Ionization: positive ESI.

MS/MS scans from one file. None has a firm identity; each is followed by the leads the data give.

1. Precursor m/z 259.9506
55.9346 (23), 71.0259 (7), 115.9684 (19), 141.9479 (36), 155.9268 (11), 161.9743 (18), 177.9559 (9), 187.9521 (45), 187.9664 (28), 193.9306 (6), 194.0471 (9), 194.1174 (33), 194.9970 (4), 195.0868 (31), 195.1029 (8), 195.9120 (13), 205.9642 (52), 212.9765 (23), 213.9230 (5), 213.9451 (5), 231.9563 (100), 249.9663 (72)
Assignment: Likely inorganic or metal-containing ion.

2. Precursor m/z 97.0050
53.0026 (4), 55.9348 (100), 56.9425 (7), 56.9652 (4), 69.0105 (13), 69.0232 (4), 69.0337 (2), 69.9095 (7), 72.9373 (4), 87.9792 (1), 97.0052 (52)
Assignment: Likely inorganic or metal-containing ion.

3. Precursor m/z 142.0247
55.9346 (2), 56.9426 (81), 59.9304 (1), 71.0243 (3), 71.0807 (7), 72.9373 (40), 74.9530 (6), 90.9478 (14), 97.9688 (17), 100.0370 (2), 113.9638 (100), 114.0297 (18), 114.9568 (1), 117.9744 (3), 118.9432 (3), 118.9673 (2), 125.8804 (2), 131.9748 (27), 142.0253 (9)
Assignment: Likely inorganic or metal-containing ion.

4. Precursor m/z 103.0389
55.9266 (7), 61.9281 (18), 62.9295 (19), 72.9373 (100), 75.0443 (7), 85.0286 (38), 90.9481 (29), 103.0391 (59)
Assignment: C4H7O3+; most likely C4H6O3 as [M+H]+. No structure assigned. Some main peaks are unassigned, so the spectrum may be mixed.

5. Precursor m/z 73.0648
53.0390 (2), 55.0546 (100, C4H7+), 55.9347 (1), 58.0237 (2), 58.0417 (5), 61.0108 (28), 62.9899 (7), 69.7312 (4), 70.1653 (2), 70.2924 (3), 73.0649 (50, precursor)
Assignment: C4H9O+; most likely C4H8O as [M+H]+. No structure assigned. Likely class: Organooxygen compounds.
Structure candidates for C4H8O [M+H]+, most likely first: Butanone, CCC(C)=O: 0.47; 2-methylpropanal, CC(C)C=O: 0.11; other: 0.42

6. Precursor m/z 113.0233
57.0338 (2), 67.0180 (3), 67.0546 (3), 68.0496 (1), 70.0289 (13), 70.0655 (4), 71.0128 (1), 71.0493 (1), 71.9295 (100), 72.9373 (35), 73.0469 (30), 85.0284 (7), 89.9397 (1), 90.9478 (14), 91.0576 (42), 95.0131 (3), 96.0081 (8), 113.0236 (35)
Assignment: Tentative composition C5H5O3+. The call may need more than this one scan. Some main peaks are unassigned, so the spectrum may be mixed.

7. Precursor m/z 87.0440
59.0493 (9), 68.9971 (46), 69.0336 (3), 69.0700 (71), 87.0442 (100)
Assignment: C4H7O2+; most likely C4H6O2 as [M+H]+. No structure assigned. Some main peaks are unassigned, so the spectrum may be mixed.

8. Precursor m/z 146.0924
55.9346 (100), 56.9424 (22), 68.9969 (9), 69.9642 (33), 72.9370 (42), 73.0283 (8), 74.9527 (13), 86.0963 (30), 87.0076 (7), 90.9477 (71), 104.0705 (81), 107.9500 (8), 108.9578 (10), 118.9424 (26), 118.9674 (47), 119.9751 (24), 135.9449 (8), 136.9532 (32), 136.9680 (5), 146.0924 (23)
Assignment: C5H12N3O2+; most likely C5H11N3O2 as [M+H]+. No structure assigned. Some main peaks are unassigned, so the spectrum may be mixed.

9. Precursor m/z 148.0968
56.0499 (20, C3H6N+), 58.0655 (50, C3H8N+), 65.0389 (43, C5H5+), 70.9405 (12), 74.0236 (9, C2H4NO2+), 74.0599 (12, C3H8NO+), 84.0444 (17, C4H6NO+), 93.0334 (9), 98.8748 (5), 102.0553 (49, C4H8NO2+), 102.0914 (35, C5H12NO+), 105.0344 (6), 120.9654 (5), 121.0286 (100), 121.0394 (21)
Assignment: Composition C6H14NO3+; not identified further. Likely class: Carboxylic acids and derivatives.

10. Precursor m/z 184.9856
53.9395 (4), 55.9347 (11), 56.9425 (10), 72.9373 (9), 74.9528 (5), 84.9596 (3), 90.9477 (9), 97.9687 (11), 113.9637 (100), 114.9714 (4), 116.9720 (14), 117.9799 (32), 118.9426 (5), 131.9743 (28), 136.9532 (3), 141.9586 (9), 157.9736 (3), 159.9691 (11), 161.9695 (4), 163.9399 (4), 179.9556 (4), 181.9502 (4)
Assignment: Likely inorganic or metal-containing ion.

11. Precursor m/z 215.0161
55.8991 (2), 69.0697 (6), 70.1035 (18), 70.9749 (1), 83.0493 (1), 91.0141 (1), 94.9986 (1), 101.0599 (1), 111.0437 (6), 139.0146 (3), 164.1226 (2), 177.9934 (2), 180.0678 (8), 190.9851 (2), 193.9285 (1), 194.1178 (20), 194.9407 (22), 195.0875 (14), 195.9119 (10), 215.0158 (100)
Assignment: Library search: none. Formula: undetermined.

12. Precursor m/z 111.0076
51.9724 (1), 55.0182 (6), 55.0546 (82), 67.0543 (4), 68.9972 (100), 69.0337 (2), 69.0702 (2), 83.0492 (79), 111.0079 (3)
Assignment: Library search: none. Formula: undetermined. Neutral losses: C2H2O to 68.9972. By mass alone: 55.0182 C3H3O+.

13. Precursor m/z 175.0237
55.0183 (2), 68.9973 (100, C3HO2+), 69.8781 (1), 70.0653 (4), 87.0078 (5, C3H3O3+), 91.0544 (2), 98.9842 (28), 105.0700 (2), 111.0079 (7, C5H3O3+), 164.9499 (1)
Assignment: Composition C6H7O6+; not identified further.
Structure candidates, most likely first: Citric acid, O=C(O)CC(O)(CC(=O)O)C(=O)O as [M+H-H2O]+: 0.26; 3,4-dihydroxyhexa-2,4-dienedioic acid, O=C(O)C=C(O)C(O)=CC(=O)O as [M+H]+: 0.12; Aconitic acid, O=C(O)C=C(CC(=O)O)C(=O)O as [M+H]+: 0.08; 2,4-dioxohexanedioic acid, O=C(O)CC(=O)CC(=O)C(=O)O as [M+H]+ (in silico): 0.05; other: 0.49

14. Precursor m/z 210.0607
68.9969 (4), 116.9664 (44), 129.0184 (100, C5H5O4+), 139.0031 (29), 143.9647 (5), 144.9612 (89), 147.0288 (46, C5H7O5+), 157.0130 (34, C6H5O5+), 167.9761 (4), 175.0238 (16, C6H7O6+), 181.8636 (4), 194.1180 (17), 195.1385 (6), 195.9137 (9)
Assignment: Tentatively Citric acid, O=C(O)CC(O)(CC(=O)O)C(=O)O (C6H8O7, [M+NH4]+).
Structure candidates for C6H8O7 [M+NH4]+, most likely first: Citric acid, O=C(O)CC(O)(CC(=O)O)C(=O)O: 0.56; 2-(dioxiran-3-ylmethyl)-2-hydroxybutanedioic acid, O=C(O)CC(O)(CC1OO1)C(=O)O: 0.03; other: 0.41

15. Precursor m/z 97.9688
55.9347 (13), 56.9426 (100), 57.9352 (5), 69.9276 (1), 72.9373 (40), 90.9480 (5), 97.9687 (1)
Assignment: Likely inorganic or metal-containing ion.
